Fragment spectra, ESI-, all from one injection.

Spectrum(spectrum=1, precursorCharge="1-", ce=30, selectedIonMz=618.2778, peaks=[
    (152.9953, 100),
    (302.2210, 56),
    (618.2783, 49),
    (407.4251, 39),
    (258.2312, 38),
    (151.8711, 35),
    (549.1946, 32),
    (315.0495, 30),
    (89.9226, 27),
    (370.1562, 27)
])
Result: Composition C29H46O12P-; not identified further. The selected precursor is its M+1 isotope peak. RT 1.5 min.

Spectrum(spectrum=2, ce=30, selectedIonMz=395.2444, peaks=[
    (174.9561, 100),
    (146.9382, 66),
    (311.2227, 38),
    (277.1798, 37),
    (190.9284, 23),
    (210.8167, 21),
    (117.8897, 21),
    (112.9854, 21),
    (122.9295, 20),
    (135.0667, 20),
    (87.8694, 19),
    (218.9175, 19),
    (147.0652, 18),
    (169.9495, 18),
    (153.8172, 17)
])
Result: Best ion formula, uncertain: C22H35O6-. Much of the strong signal is not assigned to this ion. RT 1.5 min.

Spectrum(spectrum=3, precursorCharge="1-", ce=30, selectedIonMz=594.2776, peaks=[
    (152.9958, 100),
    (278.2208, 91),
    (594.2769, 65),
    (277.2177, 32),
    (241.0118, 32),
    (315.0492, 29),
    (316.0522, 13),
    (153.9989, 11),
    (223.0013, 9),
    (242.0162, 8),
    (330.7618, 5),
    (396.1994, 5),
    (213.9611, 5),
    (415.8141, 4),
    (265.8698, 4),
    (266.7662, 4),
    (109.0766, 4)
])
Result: Composition C27H46O12P-; not identified further. Likely class: Glycerophospholipids. The selected precursor is its M+1 isotope peak. (p = 0.98). RT 1.5 min.

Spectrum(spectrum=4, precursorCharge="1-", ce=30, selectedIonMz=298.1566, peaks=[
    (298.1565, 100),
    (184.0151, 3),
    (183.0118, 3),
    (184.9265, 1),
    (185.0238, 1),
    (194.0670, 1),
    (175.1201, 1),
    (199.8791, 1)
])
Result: Composition C16H25O3S-; not identified further. The selected precursor is its M+1 isotope peak. RT 1.5 min.

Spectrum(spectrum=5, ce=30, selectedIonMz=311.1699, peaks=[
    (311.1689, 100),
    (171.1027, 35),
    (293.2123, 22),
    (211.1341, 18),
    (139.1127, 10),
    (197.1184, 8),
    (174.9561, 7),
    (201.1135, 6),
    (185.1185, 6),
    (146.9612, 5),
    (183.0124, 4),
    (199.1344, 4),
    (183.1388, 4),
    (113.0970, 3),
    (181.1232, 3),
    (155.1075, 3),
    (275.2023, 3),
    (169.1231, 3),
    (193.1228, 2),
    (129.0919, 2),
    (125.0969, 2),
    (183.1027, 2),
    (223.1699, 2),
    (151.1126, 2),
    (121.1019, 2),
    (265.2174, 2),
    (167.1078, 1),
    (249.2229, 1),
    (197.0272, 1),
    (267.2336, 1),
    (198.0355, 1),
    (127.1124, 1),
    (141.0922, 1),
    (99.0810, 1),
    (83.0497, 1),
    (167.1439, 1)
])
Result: Best ion formula, uncertain: C17H27O3S-. (p = 0.77) The spectrum may be mixed. RT 1.5 min.
Assigned peaks: 311.1689: C17H27O3S- (precursor); 223.1699: C14H23O2- (C3H4OS lost); 211.1341: C12H19O3- (C5H8S lost); 199.1344: C11H19O3- (C6H8S lost); 197.1184: C11H17O3- (C6H10S lost); 193.1228: C12H17O2- (C5H10OS lost); 185.1185: C10H17O3- (C7H10S lost); 183.1388: C11H19O2- (C6H8OS lost); 183.1027: C10H15O3- (C7H12S lost); 183.0124: C8H7O3S- (C9H20 lost); 181.1232: C11H17O2- (C6H10OS lost); 171.1027: C9H15O3- (C8H12S lost); 169.1231: C10H17O2- (C7H10OS lost); 167.1078: C10H15O2- (C7H12OS lost); 155.1075: C9H15O2- (C8H12OS lost); 151.1126: C10H15O- (C7H12O2S lost); 139.1127: C9H15O- (C8H12O2S lost); 129.0919: C7H13O2- (C10H14OS lost); 125.0969: C8H13O- (C9H14O2S lost); 121.1019: C9H13- (C8H14O3S lost); 113.0970: C7H13O- (C10H14O2S lost)

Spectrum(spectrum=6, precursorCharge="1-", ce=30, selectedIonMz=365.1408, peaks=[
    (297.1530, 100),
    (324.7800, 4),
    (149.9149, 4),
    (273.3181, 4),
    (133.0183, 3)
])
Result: Ion C17H26NaO5S-, likely [M-H+HCOONa]- of C16H26O3S; structure open. Likely class: Benzene and substituted derivatives. Another ion of the same compound would help confirm this. (p = 0.84). RT 1.5 min.
Assigned peaks: 297.1530: C16H25O3S- (CHNaO2 lost)

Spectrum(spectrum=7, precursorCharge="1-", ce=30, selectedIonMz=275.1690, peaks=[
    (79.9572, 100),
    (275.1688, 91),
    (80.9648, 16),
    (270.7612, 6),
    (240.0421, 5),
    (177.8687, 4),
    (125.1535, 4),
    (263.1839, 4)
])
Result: Best ion formula, uncertain: C14H27O3S-. (p = 0.51). RT 1.5 min.
Assigned peaks: 275.1688: C14H27O3S- (precursor); 80.9648: HO3S- (C14H26 lost)

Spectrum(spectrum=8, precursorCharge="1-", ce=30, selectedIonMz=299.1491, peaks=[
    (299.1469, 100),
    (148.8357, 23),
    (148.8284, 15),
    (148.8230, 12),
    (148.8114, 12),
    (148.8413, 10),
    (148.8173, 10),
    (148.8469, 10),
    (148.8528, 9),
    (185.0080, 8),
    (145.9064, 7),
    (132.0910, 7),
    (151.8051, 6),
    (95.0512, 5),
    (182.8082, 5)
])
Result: Best ion formula, uncertain: C16H25O3S-. The selected precursor is its M+2 isotope peak. RT 1.5 min.

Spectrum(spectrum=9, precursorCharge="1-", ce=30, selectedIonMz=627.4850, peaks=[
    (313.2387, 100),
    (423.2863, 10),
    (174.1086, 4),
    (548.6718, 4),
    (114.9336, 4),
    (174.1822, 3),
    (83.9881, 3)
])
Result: Best ion formula, uncertain: C36H67O8-. (p = 0.80). RT 1.5 min.
Assigned peaks: 313.2387: C18H33O4-

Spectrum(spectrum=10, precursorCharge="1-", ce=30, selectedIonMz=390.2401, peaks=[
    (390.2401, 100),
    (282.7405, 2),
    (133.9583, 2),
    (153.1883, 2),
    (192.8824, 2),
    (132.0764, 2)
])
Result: Best ion formula, uncertain: C21H32N3O4-. A better scan would help confirm this. RT 1.5 min.

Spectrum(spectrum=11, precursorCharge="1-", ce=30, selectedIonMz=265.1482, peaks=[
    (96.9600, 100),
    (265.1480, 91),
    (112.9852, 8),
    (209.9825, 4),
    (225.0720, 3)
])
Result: Ion C12H25O4S-, likely [M-H]- of C12H26O4S; structure open. Likely class: Organic sulfuric acids and derivatives. (p = 0.84). RT 1.5 min.
Assigned peaks: 265.1480: C12H25O4S- (precursor); 96.9600: HO4S- (C12H24 lost)
Ranked candidates for C12H26O4S [M-H]-: Dodecyl sulfate, CCCCCCCCCCCCOS(=O)(=O)O (0.30); dodecan-5-yl hydrogen sulfate, CCCCCCCC(CCCC)OS(=O)(=O)O (0.04); dodecan-4-yl hydrogen sulfate, CCCCCCCCC(CCC)OS(=O)(=O)O (0.03); other (0.63)

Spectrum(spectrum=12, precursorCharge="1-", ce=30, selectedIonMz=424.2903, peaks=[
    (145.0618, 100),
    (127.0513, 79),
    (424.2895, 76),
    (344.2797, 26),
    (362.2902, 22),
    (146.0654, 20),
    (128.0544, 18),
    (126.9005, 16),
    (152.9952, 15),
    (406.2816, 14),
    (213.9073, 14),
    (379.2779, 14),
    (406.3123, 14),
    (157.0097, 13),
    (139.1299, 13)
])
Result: Ion C23H39N2O5-, likely [M-H]- of C23H40N2O5; structure open. Likely class: Carboxylic acids and derivatives. The selected precursor is its M+1 isotope peak. (p = 0.81). RT 1.5 min.

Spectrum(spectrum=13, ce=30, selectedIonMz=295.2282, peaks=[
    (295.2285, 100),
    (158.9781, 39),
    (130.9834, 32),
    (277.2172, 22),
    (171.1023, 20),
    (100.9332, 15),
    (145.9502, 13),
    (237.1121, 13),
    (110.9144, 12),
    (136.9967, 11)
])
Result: Composition C18H31O3-; not identified further. Possibly formed in the source. RT 1.5 min.

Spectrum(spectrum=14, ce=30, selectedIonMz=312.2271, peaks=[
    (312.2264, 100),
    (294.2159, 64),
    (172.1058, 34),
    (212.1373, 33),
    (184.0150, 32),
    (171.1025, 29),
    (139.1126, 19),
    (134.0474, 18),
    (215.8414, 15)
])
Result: Composition C18H31O4-; not identified further. The selected precursor is its M+1 isotope peak. RT 1.5 min.

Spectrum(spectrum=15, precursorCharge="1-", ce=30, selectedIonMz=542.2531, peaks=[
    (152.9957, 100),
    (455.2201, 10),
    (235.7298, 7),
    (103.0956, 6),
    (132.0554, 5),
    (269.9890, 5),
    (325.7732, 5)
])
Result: Tentatively the lipid LPS 20:5 (C26H42NO9P, [M-H]-). (p = 0.57). RT 1.5 min.
Assigned peaks: 455.2201: C23H36O7P- (C3H5NO2 lost); 152.9957: C3H6O5P-

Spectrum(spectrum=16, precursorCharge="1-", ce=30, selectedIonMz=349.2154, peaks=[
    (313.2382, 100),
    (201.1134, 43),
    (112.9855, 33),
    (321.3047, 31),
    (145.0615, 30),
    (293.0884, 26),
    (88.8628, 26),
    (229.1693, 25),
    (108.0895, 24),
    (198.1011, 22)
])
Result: Best ion formula, uncertain: C18H34ClO4-. A better scan would help confirm this. Much of the strong signal is not assigned to this ion. RT 1.5 min.

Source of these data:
Sample origin: Helicoverpa armigera
Mass spectrometer: Thermo Fusion Tribrid Orbitrap
This injection: time: mid response (12-24 h); treatment: artificial diet (control); material: whole larvae; medium: artificial diet; method: negative mode; sample source: Mid
Title: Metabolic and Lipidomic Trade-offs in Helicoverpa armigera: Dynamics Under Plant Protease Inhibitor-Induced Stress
